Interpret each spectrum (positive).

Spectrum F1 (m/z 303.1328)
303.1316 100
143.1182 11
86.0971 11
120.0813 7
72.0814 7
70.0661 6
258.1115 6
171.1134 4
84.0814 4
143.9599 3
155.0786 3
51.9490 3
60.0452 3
Precursor loses CH3NO to 258.1115. Fragments with one fitting formula: 171.1134 C8H15N2O2+, 143.1182 C7H15N2O+, 120.0813 C8H10N+, 86.0971 C5H12N+, 84.0814 C5H10N+, 72.0814 C4H10N+. Possible markers: 120.0813 (phenylalanine immonium), 86.0971 (leucine or isoleucine immonium), 84.0814 (lysine or pipecolate immonium). Tentative formulas, best first: C16H19N2O4+ (58% of fragment height). RT 128 s.

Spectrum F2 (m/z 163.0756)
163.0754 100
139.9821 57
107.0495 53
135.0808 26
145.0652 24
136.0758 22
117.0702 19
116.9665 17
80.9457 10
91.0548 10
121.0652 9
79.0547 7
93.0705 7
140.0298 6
Composition C10H11O2+; not identified further. RT 131 s.
Peak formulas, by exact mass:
79.0547 C6H7+ (loss of C4H4O2)
91.0548 C7H7+ (loss of C3H4O2)
93.0705 C7H9+ (loss of C3H2O2)
107.0495 C7H7O+ (loss of C3H4O)
117.0702 C9H9+ (loss of CH2O2)
121.0652 C8H9O+ (loss of C2H2O)
135.0808 C9H11O+ (loss of CO)
145.0652 C10H9O+ (loss of H2O)
163.0754 precursor

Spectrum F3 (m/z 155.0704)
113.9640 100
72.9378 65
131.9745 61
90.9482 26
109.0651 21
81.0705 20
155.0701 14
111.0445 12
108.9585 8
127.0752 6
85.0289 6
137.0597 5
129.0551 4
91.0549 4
Composition C8H11O3+; not identified further. Some main peaks are unassigned, so the spectrum may be mixed. RT 125 s.

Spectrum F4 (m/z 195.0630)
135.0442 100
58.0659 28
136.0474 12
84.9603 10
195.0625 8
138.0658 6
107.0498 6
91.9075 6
Ion formula probably C8H12NaO4+. Another ion of the same compound would help confirm this. RT 134 s.
Peak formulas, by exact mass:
107.0498 C7H7O+ (loss of CH5NaO3)
135.0442 C8H7O2+ (loss of H5NaO2)
195.0625 precursor

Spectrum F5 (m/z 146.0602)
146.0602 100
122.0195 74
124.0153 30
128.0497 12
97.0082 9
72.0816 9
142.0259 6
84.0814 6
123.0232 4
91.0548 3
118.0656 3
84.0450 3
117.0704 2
Composition C9H8NO+; not identified further. RT 135 s.

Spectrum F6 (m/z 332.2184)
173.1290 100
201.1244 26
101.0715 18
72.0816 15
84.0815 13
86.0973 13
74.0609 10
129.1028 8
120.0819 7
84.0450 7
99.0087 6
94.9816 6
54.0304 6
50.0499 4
Likely formula C15H29N3O5 ([M+H]+, ion C15H30N3O5+). RT 122 s.
Ranked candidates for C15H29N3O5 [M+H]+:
0.20 Thr-Val-Leu, CC(C)CC(NC(=O)C(NC(=O)C(N)C(C)O)C(C)C)C(=O)O
0.14 Thr-Val-Ile, CCC(C)C(NC(=O)C(NC(=O)C(N)C(C)O)C(C)C)C(=O)O
0.66 something else
Peak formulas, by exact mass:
72.0816 C4H10N+
74.0609 C3H8NO+
84.0450 C4H6NO+
84.0815 C5H10N+
86.0973 C5H12N+
99.0087 C4H3O3+
101.0715 C4H9N2O+
120.0819 C8H10N+
129.1028 C6H13N2O+
173.1290 C8H17N2O2+ (loss of C7H13NO3)
201.1244 C9H17N2O3+ (loss of C6H13NO2)

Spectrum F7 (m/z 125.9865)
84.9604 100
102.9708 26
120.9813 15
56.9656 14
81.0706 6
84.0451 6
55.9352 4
Likely calcium adduct ion: CaC3H4NO2+. RT 134 s.

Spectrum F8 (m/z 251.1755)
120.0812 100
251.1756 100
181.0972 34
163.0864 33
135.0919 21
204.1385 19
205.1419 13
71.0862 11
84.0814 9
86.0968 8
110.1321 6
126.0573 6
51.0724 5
Ion formula probably C14H23N2O2+. RT 126 s.
Peak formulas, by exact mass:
71.0862 C5H11+ (loss of C9H12N2O2)
84.0814 C5H10N+ (loss of C9H13NO2)
86.0968 C5H12N+ (loss of C9H11NO2)
120.0812 C8H10N+ (loss of C6H13NO2)
135.0919 C8H11N2+ (loss of C6H12O2)
163.0864 C9H11N2O+ (loss of C5H12O)
181.0972 C9H13N2O2+ (loss of C5H10)
204.1385 C13H18NO+ (loss of CH5NO)
251.1756 precursor

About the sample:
Source: Rattus norvegicus
MS platform: Q Exactive
Material: feces
Strain: Sprague Dawley
Sleep: sleep deprivation
Time: time point 4
Extract: methanol-water methanol-water (1:1)
Treatment: prebiotic diet (GOS and polydextrose)
Method: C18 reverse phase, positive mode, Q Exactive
Latitude and longitude as deposited: 42.06 N, 87.67 W
Project: ONR Primary - Stool and Plasma
